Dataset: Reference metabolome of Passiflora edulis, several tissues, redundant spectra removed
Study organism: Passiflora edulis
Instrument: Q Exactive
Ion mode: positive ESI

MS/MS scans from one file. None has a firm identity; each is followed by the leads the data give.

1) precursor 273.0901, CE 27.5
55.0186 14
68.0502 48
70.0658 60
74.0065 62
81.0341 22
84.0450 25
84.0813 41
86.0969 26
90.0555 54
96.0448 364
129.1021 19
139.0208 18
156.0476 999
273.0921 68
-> Likely formula C11H16N2O4S ([M+H]+, ion C11H17N2O4S+).
Annotated peaks: 68.0502: C4H6N+ | 70.0658: C4H8N+ | 74.0065: C2H4NS+ | 84.0813: C5H10N+ | 90.0555: C3H8NO2+ | 96.0448: C5H6NO+ | 156.0476: C7H10NOS+ | 273.0921: precursor

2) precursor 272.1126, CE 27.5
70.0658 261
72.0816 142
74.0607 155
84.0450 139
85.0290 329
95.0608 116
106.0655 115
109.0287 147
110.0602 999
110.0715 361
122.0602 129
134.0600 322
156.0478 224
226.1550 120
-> Tentative composition C12H18NO6+. This spectrum alone may not be enough to confirm it.
Annotated peaks: 70.0658: C4H8N+ | 72.0816: C4H10N+ | 74.0607: C3H8NO+ | 84.0450: C4H6NO+ | 85.0290: C4H5O2+ | 106.0655: C7H8N+ | 109.0287: C6H5O2+ | 110.0602: C6H8NO+ | 122.0602: C7H8NO+ | 134.0600: C8H8NO+

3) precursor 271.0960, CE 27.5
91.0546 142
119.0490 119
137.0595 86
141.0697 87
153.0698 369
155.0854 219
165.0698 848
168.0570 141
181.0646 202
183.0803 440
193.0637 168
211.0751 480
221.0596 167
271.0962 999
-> Likely formula C16H14O4 ([M+H]+, ion C16H15O4+).
Structure candidates for C16H14O4 [M+H]+, most likely first: COc1cc(C=Cc2ccc(O)c(C=O)c2)ccc1O: 9% | COc1cc(C=Cc2ccc(O)cc2)cc(C=O)c1O (in silico): 4% | something else: 87%
Annotated peaks: 91.0546: C7H7+ | 119.0490: C8H7O+ | 137.0595: C8H9O2+ | 141.0697: C11H9+ | 153.0698: C12H9+ | 155.0854: C12H11+ | 165.0698: C13H9+ | 168.0570: C12H8O+• | 181.0646: C13H9O+ (C3H6O3 lost) | 183.0803: C13H11O+ (C3H4O3 lost) | 211.0751: C14H11O2+ (C2H4O2 lost) | 221.0596: C15H9O2+ (CH6O2 lost) | 271.0962: precursor

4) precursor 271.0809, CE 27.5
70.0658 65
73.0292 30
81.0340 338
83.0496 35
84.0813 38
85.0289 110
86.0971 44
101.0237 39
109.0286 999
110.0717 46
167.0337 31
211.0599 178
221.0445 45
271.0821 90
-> Tentative composition C12H15O7+. This spectrum alone may not be enough to confirm it.
Annotated peaks: 81.0340: C5H5O+ | 85.0289: C4H5O2+ | 109.0286: C6H5O2+ | 211.0599: C10H11O5+ (C2H4O2 lost) | 221.0445: C11H9O5+ (CH6O2 lost) | 271.0821: precursor

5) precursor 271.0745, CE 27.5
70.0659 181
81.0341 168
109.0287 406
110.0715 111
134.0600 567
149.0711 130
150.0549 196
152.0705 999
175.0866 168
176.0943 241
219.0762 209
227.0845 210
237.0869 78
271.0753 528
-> Tentatively Cc1ncc(CO)c(C2NC(C(=O)O)CS2)c1O (C11H14N2O4S, [M+H]+).
Structure candidates for C11H14N2O4S [M+H]+, most likely first: Cc1ncc(CO)c(C2NC(C(=O)O)CS2)c1O: 53% | Cc1ncc(CO)c(C=NC(CS)C(=O)O)c1O (in silico): 7% | something else: 40%
Annotated peaks: 70.0659: C4H8N+ | 81.0341: C5H5O+ | 109.0287: C6H5O2+ | 134.0600: C8H8NO+ | 149.0711: C8H9N2O+ | 150.0549: C8H8NO2+ | 152.0705: C8H10NO2+ | 175.0866: C10H11N2O+ (CH4O3S lost) | 176.0943: C10H12N2O+• | 219.0762: C11H11N2O3+ (H4OS lost) | 227.0845: C10H15N2O2S+ (CO2 lost) | 237.0869: C11H13N2O4+ (H2S lost) | 271.0753: precursor

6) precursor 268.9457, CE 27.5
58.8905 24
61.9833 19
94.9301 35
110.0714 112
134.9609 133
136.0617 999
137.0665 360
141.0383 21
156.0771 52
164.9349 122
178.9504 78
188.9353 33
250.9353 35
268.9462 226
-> No formula scored well. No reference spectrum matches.

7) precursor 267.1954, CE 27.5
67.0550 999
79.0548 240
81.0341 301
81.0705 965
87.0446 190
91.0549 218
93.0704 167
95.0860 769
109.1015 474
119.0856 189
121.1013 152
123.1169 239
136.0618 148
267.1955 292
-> Tentative composition C16H27O3+.
Annotated peaks: 67.0550: C5H7+ | 79.0548: C6H7+ | 81.0341: C5H5O+ | 81.0705: C6H9+ | 87.0446: C4H7O2+ | 91.0549: C7H7+ | 93.0704: C7H9+ | 95.0860: C7H11+ | 109.1015: C8H13+ | 119.0856: C9H11+ | 121.1013: C9H13+ | 123.1169: C9H15+ | 267.1955: precursor

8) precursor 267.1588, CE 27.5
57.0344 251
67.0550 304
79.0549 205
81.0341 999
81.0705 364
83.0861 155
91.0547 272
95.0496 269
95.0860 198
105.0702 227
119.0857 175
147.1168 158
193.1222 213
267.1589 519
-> Likely formula C15H22O4 ([M+H]+, ion C15H23O4+).
Structure candidates for C15H22O4 [M+H]+, most likely first: O=C(CCCCCCCc1ccco1)OCC1CO1 (in silico): 14% | something else: 86%
Annotated peaks: 57.0344: C3H5O+ | 67.0550: C5H7+ | 79.0549: C6H7+ | 81.0341: C5H5O+ | 81.0705: C6H9+ | 83.0861: C6H11+ | 91.0547: C7H7+ | 95.0496: C6H7O+ | 95.0860: C7H11+ | 105.0702: C8H9+ | 119.0857: C9H11+ | 147.1168: C11H15+ | 193.1222: C12H17O2+ (C3H6O2 lost) | 267.1589: precursor

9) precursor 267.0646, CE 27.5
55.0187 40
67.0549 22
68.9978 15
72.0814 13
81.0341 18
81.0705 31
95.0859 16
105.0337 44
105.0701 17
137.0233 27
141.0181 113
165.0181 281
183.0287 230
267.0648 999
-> Fragments with one fitting formula: 165.0181 C8H5O4+, 137.0233 C7H5O3+, 105.0701 C8H9+, 95.0859 C7H11+, 81.0705 C6H9+, 81.0341 C5H5O+. Formula candidates: C8H15N2O6S+ 0.15. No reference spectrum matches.

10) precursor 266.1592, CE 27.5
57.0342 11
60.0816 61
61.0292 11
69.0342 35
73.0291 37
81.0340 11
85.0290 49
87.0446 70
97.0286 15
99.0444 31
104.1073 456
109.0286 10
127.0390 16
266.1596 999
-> [M]+ of C11H24NO6; a weak lead is C[N+](C)(C)CCOC1OC(CO)C(O)C(O)C1O or something close to it.
Structure candidates for C11H24NO6 [M]+, most likely first: C[N+](C)(C)CCOC1OC(CO)C(O)C(O)C1O: 51% | C[N+](C)(C)CCOCC1OC(O)C(O)C(O)C1O: 7% | something else: 42%
Annotated peaks: 60.0816: C3H10N+ | 69.0342: C4H5O+ | 73.0291: C3H5O2+ | 85.0290: C4H5O2+ | 87.0446: C4H7O2+ | 99.0444: C5H7O2+ | 104.1073: C5H14NO+ | 266.1596: precursor

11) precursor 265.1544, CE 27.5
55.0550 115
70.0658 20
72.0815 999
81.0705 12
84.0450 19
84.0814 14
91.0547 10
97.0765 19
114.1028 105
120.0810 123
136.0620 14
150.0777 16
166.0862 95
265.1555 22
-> [M+H]+ of C14H20N2O3; probably Valylphenylalanine, CC(C)C(N)C(=O)NC(Cc1ccccc1)C(=O)O or a near isomer. Class: Carboxylic acids and derivatives.
Structure candidates for C14H20N2O3 [M+H]+, most likely first: Valylphenylalanine, CC(C)C(N)C(=O)NC(Cc1ccccc1)C(=O)O: 76% | something else: 24%
Annotated peaks: 55.0550: C4H7+ | 72.0815: C4H10N+ | 120.0810: C8H10N+ | 166.0862: C9H12NO2+ (C5H9NO lost) | 265.1555: precursor

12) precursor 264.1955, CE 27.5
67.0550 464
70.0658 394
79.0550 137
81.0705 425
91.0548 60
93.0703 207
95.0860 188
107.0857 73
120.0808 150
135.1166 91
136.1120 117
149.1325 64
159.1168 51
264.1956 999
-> Likely formula C16H25NO2 ([M+H]+, ion C16H26NO2+).
Annotated peaks: 67.0550: C5H7+ | 70.0658: C4H8N+ | 79.0550: C6H7+ | 81.0705: C6H9+ | 91.0548: C7H7+ | 93.0703: C7H9+ | 95.0860: C7H11+ | 107.0857: C8H11+ | 120.0808: C8H10N+ | 135.1166: C10H15+ | 136.1120: C9H14N+ | 149.1325: C11H17+ | 159.1168: C12H15+ | 264.1956: precursor

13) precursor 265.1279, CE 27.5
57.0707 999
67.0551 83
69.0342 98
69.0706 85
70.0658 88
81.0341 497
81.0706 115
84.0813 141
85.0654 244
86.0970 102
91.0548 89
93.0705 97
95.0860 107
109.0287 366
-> Mass differences fit C6H12O6 to 85.0654. Fragments with one fitting formula: 109.0287 C6H5O2+, 95.0860 C7H11+, 93.0705 C7H9+, 91.0548 C7H7+, 86.0970 C5H12N+, 85.0654 C5H9O+, 84.0813 C5H10N+, 81.0341 C5H5O+. No formula scored well. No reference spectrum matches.

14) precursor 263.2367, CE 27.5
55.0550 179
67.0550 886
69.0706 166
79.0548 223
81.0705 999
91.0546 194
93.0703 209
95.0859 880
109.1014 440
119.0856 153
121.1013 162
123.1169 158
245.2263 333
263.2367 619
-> Composition C18H31O+; not identified further. Class: Fatty Acyls.
Annotated peaks: 55.0550: C4H7+ | 67.0550: C5H7+ | 69.0706: C5H9+ | 79.0548: C6H7+ | 81.0705: C6H9+ | 91.0546: C7H7+ | 93.0703: C7H9+ | 95.0859: C7H11+ | 109.1014: C8H13+ | 119.0856: C9H11+ | 121.1013: C9H13+ | 123.1169: C9H15+ | 245.2263: C18H29+ (H2O lost) | 263.2367: precursor

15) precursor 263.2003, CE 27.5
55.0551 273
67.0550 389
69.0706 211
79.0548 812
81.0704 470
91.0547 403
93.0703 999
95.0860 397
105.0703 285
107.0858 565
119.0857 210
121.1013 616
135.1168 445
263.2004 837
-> A weak lead: FA 17:3;O, C17H28O3, [M+H-H2O]+.
Annotated peaks: 55.0551: C4H7+ | 67.0550: C5H7+ | 69.0706: C5H9+ | 79.0548: C6H7+ | 81.0704: C6H9+ | 91.0547: C7H7+ | 93.0703: C7H9+ | 95.0860: C7H11+ | 105.0703: C8H9+ | 107.0858: C8H11+ | 119.0857: C9H11+ | 121.1013: C9H13+ | 135.1168: C10H15+ | 263.2004: precursor

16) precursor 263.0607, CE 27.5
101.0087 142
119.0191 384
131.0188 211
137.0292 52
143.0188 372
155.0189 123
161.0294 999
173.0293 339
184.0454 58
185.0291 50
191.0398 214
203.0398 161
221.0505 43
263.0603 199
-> Mass differences fit C2H4O2 to 203.0398, C5H8O4 to 131.0188, C6H10O5 to 101.0087. No formula scored well. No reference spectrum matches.

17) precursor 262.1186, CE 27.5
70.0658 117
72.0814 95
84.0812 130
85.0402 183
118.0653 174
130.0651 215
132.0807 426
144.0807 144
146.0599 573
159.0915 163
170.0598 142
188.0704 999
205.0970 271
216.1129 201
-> [M+H]+ of C13H15N3O3; a weak lead is Glycyl-tryptophan, NCC(=O)NC(Cc1c[nH]c2ccccc12)C(=O)O or something close to it.
Structure candidates for C13H15N3O3 [M+H]+, most likely first: Glycyl-tryptophan, NCC(=O)NC(Cc1c[nH]c2ccccc12)C(=O)O: 66% | something else: 34%
Annotated peaks: 70.0658: C4H8N+ | 72.0814: C4H10N+ | 84.0812: C5H10N+ | 85.0402: C3H5N2O+ | 118.0653: C8H8N+ | 130.0651: C9H8N+ | 132.0807: C9H10N+ | 144.0807: C10H10N+ | 146.0599: C9H8NO+ | 159.0915: C10H11N2+ | 170.0598: C11H8NO+ (C2H8N2O2 lost) | 188.0704: C11H10NO2+ (C2H6N2O lost) | 205.0970: C11H13N2O2+ (C2H3NO lost) | 216.1129: C12H14N3O+ (CH2O2 lost)

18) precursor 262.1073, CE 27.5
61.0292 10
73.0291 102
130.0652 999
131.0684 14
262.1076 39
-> Likely formula C14H15NO4 ([M+H]+, ion C14H16NO4+).
Annotated peaks: 73.0291: C3H5O2+ | 130.0652: C9H8N+ | 262.1076: precursor

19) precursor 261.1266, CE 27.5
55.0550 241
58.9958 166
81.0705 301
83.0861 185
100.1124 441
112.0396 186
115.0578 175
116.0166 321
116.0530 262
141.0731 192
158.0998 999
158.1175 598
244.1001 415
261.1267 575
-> [M+H]+ of C11H20N2O3S; a weak lead is 2-[(2-pentyl-1,3-thiazolidine-4-carbonyl)amino]acetic acid, CCCCCC1NC(C(=O)NCC(=O)O)CS1 or something close to it. Class: Carboxylic acids and derivatives.
Structure candidates for C11H20N2O3S [M+H]+, most likely first: 2-[(2-pentyl-1,3-thiazolidine-4-carbonyl)amino]acetic acid, CCCCCC1NC(C(=O)NCC(=O)O)CS1: 65% | something else: 35%
Annotated peaks: 55.0550: C4H7+ | 58.9958: C2H3S+ | 81.0705: C6H9+ | 83.0861: C6H11+ | 100.1124: C6H14N+ | 112.0396: C5H6NO2+ | 115.0578: C6H11S+ | 116.0166: C4H6NOS+ | 116.0530: C5H10NS+ | 141.0731: C8H13S+ | 158.0998: C8H16NS+ | 158.1175: C8H16NO2+ | 244.1001: C11H18NO3S+ (NH3 lost) | 261.1267: precursor

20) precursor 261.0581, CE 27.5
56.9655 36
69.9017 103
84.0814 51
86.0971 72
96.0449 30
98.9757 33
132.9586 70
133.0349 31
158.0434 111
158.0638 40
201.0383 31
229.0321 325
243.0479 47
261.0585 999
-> Mass differences fit H2O to 243.0479, CH4O to 229.0321. Fragments with one fitting formula: 96.0449 C5H6NO+. No formula scored well. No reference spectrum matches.

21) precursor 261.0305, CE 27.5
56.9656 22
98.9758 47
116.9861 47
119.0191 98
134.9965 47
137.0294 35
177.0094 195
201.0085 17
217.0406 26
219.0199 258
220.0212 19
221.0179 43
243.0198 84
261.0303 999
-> Mass differences fit H2O to 243.0198, C2H2O to 219.0199, CO2 to 217.0406. No formula scored well. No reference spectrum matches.

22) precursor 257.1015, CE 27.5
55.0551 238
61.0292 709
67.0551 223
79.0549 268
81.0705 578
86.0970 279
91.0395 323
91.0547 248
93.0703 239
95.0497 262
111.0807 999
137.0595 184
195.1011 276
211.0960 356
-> Mass differences fit CH2O2 to 211.0960, C6H10O5 to 95.0497, C6H8O6 to 81.0705. Fragments with one fitting formula: 111.0807 C7H11O+, 95.0497 C6H7O+, 93.0703 C7H9+, 91.0547 C7H7+, 91.0395 C3H7O3+, 86.0970 C5H12N+, 81.0705 C6H9+. Often a marker: 91.0547 (benzyl or tropylium), 86.0970 (leucine or isoleucine immonium); isomers are possible. No formula scored well. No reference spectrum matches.

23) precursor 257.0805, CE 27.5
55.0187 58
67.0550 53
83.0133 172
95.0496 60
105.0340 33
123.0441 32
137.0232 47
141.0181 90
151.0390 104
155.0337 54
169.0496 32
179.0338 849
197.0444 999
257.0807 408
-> Likely formula C15H12O4 ([M+H]+, ion C15H13O4+).
Annotated peaks: 55.0187: C3H3O+ | 67.0550: C5H7+ | 83.0133: C4H3O2+ | 95.0496: C6H7O+ | 137.0232: C7H5O3+ | 141.0181: C6H5O4+ | 151.0390: C8H7O3+ | 155.0337: C7H7O4+ | 179.0338: C9H7O4+ (C6H6 lost) | 257.0807: precursor

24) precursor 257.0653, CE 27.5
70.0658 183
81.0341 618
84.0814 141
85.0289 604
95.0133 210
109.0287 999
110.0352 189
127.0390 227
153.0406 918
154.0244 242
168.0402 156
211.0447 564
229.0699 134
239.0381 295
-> Mass differences fit CO to 229.0699, C6H10O5 to 95.0133, C6H8O6 to 81.0341. Fragments with one fitting formula: 127.0390 C6H7O3+, 110.0352 C4H4N3O+, 109.0287 C6H5O2+, 95.0133 C5H3O2+, 85.0289 C4H5O2+, 81.0341 C5H5O+. No formula scored well. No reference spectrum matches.

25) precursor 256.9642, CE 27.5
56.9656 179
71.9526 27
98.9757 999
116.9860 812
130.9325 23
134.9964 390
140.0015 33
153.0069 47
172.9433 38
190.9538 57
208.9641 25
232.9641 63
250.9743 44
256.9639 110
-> Reads as inorganic or metal-containing ion.

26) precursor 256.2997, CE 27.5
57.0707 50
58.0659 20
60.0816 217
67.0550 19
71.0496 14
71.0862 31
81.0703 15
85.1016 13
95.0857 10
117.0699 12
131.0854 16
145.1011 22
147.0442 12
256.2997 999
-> [M]+ of C17H38N; probably Trimethyltetradecylammonium, CCCCCCCCCCCCCC[N+](C)(C)C or a near isomer.
Structure candidates for C17H38N [M]+, most likely first: Trimethyltetradecylammonium, CCCCCCCCCCCCCC[N+](C)(C)C: 89% | something else: 11%
Annotated peaks: 57.0707: C4H9+ | 58.0659: C3H8N+ | 60.0816: C3H10N+ | 71.0862: C5H11+ | 85.1016: C6H13+ | 256.2997: precursor

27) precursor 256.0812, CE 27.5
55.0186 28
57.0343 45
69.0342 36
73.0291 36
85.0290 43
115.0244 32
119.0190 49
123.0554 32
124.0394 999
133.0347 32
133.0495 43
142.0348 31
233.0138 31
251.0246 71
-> [M]+ of C11H14NO6, probably ribosylnicotinic acid, O=C([O-])c1ccc[n+](C2OC(CO)C(O)C2O)c1. Class: Organooxygen compounds.
Structure candidates for C11H13NO6 [M]+, most likely first: ribosylnicotinic acid, O=C([O-])c1ccc[n+](C2OC(CO)C(O)C2O)c1: 81% | something else: 19%
Annotated peaks: 57.0343: C3H5O+ | 85.0290: C4H5O2+ | 124.0394: C6H6NO2+ | 133.0495: C5H9O4+

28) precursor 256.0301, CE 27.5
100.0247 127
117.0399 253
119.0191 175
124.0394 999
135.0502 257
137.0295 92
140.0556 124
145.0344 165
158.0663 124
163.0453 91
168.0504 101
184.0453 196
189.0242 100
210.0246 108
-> Mass differences fit CH2O2 to 210.0246. Formula candidates: C7H14NO5S2+ 0.08. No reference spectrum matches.

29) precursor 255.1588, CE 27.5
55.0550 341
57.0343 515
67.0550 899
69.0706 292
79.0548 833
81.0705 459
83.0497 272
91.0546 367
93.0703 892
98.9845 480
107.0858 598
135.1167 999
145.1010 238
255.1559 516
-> Fragments with one fitting formula: 135.1167 C10H15+, 107.0858 C8H11+, 93.0703 C7H9+, 91.0546 C7H7+, 83.0497 C5H7O+, 81.0705 C6H9+, 79.0548 C6H7+. Often a marker: 91.0546 (benzyl or tropylium); isomers are possible. No formula scored well. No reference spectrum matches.
